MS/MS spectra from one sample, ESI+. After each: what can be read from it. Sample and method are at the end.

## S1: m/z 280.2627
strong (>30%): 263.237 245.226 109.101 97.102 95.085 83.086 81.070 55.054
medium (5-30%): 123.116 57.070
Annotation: A weak lead: FA 18:2 amide, C18H33NO, [M+H]+. Estimated probability 0.66. RT = 617 s.
Peaks:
- m/z 55.054 C4H7+
- m/z 57.070 C4H9+
- m/z 81.070 C6H9+ (C12H25NO lost)
- m/z 83.086 C6H11+ (C12H23NO lost)
- m/z 95.085 C7H11+ (C11H23NO lost)
- m/z 97.102 C7H13+ (C11H21NO lost)
- m/z 109.101 C8H13+ (C10H21NO lost)
- m/z 123.116 C9H15+ (C9H19NO lost)
- m/z 245.226 C18H29+ (H2O + NH3 lost)
- m/z 263.237 C18H31O+ (NH3 lost)

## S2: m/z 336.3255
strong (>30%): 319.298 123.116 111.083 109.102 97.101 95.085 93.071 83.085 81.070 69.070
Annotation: A weak lead: FA 22:2 amide, C22H41NO, [M+H]+. Estimated probability 0.57. RT = 615 s.
Peaks:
- m/z 69.070 C5H9+
- m/z 81.070 C6H9+
- m/z 83.085 C6H11+
- m/z 93.071 C7H9+
- m/z 95.085 C7H11+
- m/z 97.101 C7H13+
- m/z 109.102 C8H13+
- m/z 123.116 C9H15+
- m/z 319.298 C22H39O+ (NH3 lost)

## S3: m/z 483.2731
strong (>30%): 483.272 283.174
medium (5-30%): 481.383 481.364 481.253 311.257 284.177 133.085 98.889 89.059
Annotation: Not annotated. RT = 619 s

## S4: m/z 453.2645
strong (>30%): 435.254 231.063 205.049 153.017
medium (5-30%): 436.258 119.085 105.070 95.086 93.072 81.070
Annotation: Likely formula C28H36O5 ([M+H]+, ion C28H37O5+). Estimated probability 0.79. RT = 621 s.
Peaks:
- m/z 81.070 C6H9+
- m/z 95.086 C7H11+
- m/z 105.070 C8H9+
- m/z 119.085 C9H11+
- m/z 153.017 C7H5O4+
- m/z 205.049 C11H9O4+
- m/z 435.254 C28H35O4+ (H2O lost)

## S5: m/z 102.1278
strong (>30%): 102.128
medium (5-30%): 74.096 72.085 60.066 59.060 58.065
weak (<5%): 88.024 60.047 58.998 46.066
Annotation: [M+H]+ of C6H15N; best candidate, uncertain: Triethylamine, CCN(CC)CC. This scan alone may not settle the call. Estimated probability 0.63. RT = 622 s.
Ranked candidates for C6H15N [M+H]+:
- Triethylamine, CCN(CC)CC, p=0.63
- none of these, p=0.37
Peaks:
- m/z 46.066 C2H8N+ (C4H8 lost)
- m/z 58.065 C3H8N+ (C3H8 lost)
- m/z 74.096 C4H12N+ (C2H4 lost)
- m/z 102.128 C6H16N+ (precursor)

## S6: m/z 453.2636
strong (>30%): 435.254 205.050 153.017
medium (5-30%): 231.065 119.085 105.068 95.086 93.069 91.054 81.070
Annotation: Likely formula C28H36O5 ([M+H]+, ion C28H37O5+). Estimated probability 0.79. RT = 623 s.
Peaks:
- m/z 81.070 C6H9+
- m/z 91.054 C7H7+
- m/z 93.069 C7H9+
- m/z 95.086 C7H11+
- m/z 119.085 C9H11+
- m/z 153.017 C7H5O4+
- m/z 205.050 C11H9O4+
- m/z 231.065 C13H11O4+
- m/z 435.254 C28H35O4+ (H2O lost)

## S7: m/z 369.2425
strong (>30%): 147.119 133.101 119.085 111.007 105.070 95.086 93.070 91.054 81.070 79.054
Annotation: Composition C24H33O3+; not identified further. This scan alone may not settle the call. Estimated probability 0.97. RT = 624 s.
Peaks:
- m/z 79.054 C6H7+
- m/z 81.070 C6H9+
- m/z 91.054 C7H7+
- m/z 93.070 C7H9+
- m/z 95.086 C7H11+
- m/z 105.070 C8H9+
- m/z 111.007 C5H3O3+
- m/z 119.085 C9H11+
- m/z 133.101 C10H13+

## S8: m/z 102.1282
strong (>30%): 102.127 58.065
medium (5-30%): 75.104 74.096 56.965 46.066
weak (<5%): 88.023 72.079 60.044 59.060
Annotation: Precursor loses C4H8 to 46.066. Small ions: 74.096 C4H12N+, 58.065 C3H8N+. RT = 625 s

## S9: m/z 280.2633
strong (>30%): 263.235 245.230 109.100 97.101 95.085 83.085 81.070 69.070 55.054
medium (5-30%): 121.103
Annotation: A weak lead: FA 18:2 amide, C18H33NO, [M+H]+. Estimated probability 0.65. RT = 616 s.
Peaks:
- m/z 55.054 C4H7+
- m/z 69.070 C5H9+
- m/z 81.070 C6H9+ (C12H25NO lost)
- m/z 83.085 C6H11+ (C12H23NO lost)
- m/z 95.085 C7H11+ (C11H23NO lost)
- m/z 97.101 C7H13+ (C11H21NO lost)
- m/z 109.100 C8H13+ (C10H21NO lost)
- m/z 263.235 C18H31O+ (NH3 lost)

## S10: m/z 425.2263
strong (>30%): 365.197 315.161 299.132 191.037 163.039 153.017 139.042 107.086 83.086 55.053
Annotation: Tentative composition C24H34NaO5+. This scan alone may not settle the call. Estimated probability 0.63. RT = 618 s.
Peaks:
- m/z 55.053 C4H7+
- m/z 83.086 C6H11+
- m/z 107.086 C8H11+
- m/z 163.039 C9H7O3+

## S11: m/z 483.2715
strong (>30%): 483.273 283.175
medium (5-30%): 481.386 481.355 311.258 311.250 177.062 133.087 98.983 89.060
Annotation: Small ions: 89.060 C4H9O2+. RT = 619 s

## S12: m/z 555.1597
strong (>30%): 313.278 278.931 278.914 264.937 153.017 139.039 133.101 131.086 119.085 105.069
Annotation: Small ions: 133.101 C10H13+, 131.086 C10H11+, 119.085 C9H11+, 105.069 C8H9+. RT = 617 s

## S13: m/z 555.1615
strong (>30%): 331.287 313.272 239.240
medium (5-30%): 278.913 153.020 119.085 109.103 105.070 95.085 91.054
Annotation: Small ions: 119.085 C9H11+, 105.070 C8H9+, 95.085 C7H11+, 91.054 C7H7+. RT = 620 s

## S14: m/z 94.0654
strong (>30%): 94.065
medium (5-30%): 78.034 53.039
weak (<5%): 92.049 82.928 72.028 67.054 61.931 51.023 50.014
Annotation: Composition C6H8N+; not identified further. This scan alone may not settle the call. Estimated probability 0.97. RT = 615 s.
Peaks:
- m/z 50.014 C4H2+•
- m/z 51.023 C4H3+ (C2H5N lost)
- m/z 53.039 C4H5+ (C2H3N lost)
- m/z 67.054 C5H7+ (HCN lost)
- m/z 78.034 C5H4N+ (CH4 lost)
- m/z 94.065 C6H8N+ (precursor)

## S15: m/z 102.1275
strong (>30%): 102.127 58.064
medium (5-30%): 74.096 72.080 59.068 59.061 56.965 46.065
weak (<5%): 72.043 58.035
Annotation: Composition C6H16N+; not identified further. This scan alone may not settle the call. RT = 624 s

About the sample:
Organism: Dictyotales
Instrument: UHPLC-ESI-MS qTof
Preparation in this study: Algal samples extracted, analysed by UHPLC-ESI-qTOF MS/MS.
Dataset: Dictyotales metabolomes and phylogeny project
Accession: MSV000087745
